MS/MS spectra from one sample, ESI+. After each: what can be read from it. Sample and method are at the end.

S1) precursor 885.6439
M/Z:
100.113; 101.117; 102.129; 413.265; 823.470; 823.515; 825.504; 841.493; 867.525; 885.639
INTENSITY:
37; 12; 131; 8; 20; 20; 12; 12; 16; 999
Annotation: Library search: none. No confident formula. Small ions: 102.129 C6H16N+, 100.113 C6H14N+. tR 346 s.

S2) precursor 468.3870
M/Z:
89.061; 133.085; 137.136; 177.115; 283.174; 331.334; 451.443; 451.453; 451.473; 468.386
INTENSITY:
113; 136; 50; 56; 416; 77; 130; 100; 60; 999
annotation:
-; -; -; -; C12H27O7+ (loss of C12H27N); -; -; -; -; C24H54NO7+ precursor
Annotation: Tentative composition C24H54NO7+. tR 338 s.
Structure candidates for C24H50O7 [M+NH4]+, most likely first: Hexaethylene glycol monododecyl ether, CCCCCCCCCCCCOCCOCCOCCOCCOCCOCCO (0.46); not listed (0.54)

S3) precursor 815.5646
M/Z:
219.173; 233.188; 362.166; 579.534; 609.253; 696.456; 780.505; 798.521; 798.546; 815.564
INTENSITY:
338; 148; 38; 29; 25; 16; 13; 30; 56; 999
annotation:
-; C11H25N2O3+; C25H20N3+; -; -; -; -; -; C49H72N3O6+ (loss of NH3); C49H75N4O6+ precursor
Annotation: Tentative composition C49H75N4O6+. tR 339 s.

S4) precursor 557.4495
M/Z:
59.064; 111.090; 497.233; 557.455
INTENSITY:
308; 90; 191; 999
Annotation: Tentative composition C31H61N2O6+. Another ion of the same compound would help confirm this. tR 331 s.

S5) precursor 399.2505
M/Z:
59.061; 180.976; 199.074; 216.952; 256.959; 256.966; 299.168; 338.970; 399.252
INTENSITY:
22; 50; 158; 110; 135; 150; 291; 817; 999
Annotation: Tentative composition C18H40O7P+. tR 315 s.

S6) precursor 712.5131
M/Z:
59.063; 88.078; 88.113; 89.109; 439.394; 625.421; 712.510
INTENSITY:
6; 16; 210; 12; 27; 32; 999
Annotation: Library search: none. No confident formula. Small ions: 89.109 C4H13N2+, 88.113 C5H14N+. tR 301 s.

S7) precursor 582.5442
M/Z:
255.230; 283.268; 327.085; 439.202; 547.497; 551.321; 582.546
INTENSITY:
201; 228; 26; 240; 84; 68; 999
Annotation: Tentative composition C36H72NO4+. tR 340 s.

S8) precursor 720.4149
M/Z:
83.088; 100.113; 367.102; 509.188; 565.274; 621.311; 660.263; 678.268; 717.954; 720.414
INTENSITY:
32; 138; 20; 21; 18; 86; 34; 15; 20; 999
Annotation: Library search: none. Candidate ion formulas, none certain: C35H62NO14+ (68% of fragment height). Small ions: 100.113 C6H14N+. tR 288 s.

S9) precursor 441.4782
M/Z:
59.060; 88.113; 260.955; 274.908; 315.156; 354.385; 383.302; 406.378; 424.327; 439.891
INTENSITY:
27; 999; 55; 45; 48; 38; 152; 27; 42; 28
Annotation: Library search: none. Candidate ion formulas, none certain: C28H61N2O+ (44% of fragment height). Small ions: 88.113 C5H14N+. tR 306 s.

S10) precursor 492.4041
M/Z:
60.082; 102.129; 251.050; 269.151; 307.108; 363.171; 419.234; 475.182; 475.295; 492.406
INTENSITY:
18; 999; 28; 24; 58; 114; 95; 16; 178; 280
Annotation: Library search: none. Candidate ion formulas, none certain: C30H54NO4+ (42% of fragment height). Small ions: 102.129 C6H16N+. tR 318 s.

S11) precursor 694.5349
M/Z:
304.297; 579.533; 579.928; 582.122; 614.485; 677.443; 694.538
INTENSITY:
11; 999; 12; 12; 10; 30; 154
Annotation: Tentative composition C37H77NO8P+. A better scan would help confirm this. tR 316 s.

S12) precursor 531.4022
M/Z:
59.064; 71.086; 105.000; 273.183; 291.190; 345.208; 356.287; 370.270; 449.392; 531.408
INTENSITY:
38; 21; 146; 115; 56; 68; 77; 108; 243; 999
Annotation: Tentative composition C30H59O5S+. A better scan would help confirm this. tR 340 s.

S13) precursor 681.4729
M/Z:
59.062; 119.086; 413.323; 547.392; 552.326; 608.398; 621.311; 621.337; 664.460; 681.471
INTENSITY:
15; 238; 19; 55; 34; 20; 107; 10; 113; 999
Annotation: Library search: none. No confident formula. Small ions: 119.086 C9H11+, 59.062 C2H7N2+. tR 355 s.

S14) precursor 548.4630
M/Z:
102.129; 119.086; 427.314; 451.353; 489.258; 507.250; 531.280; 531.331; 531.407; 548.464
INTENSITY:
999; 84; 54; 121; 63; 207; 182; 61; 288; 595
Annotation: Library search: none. No confident formula. Small ions: 119.086 C9H11+, 102.129 C6H16N+. tR 330 s.

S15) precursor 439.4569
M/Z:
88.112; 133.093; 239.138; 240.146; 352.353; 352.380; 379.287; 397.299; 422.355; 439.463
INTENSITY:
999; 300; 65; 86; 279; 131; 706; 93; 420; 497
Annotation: Tentative composition C28H59N2O+. A better scan would help confirm this. tR 316 s.

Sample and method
Species: Homo sapiens
Sample metadata: method: positive mode; material: vitreous body; clinical group: epiretinal membrane
Project: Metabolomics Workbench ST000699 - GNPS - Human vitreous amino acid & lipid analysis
